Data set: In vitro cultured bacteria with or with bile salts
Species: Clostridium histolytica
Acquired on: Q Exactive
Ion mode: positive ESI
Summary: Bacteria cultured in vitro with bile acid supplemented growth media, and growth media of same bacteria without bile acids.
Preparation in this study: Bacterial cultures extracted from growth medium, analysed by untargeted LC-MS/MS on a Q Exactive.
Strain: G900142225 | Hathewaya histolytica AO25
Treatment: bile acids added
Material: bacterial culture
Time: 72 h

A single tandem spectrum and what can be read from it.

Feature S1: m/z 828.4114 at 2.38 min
70.065 / 999 [C4H8N+], 86.060 / 363 [C4H8NO+], 86.096 / 211 [C5H12N+], 127.087 / 166 [C6H11N2O+], 129.102 / 127 [C6H13N2O+], 143.082 / 157 [C6H11N2O2+], 159.113 / 170 [C7H15N2O2+], 171.076 / 293 [C7H11N2O3+], 183.149 / 179 [C10H19N2O+], 286.176 / 121 [C13H24N3O4+]
-> Tentative composition C35H58N9O14+. This ion alone may not settle the call.
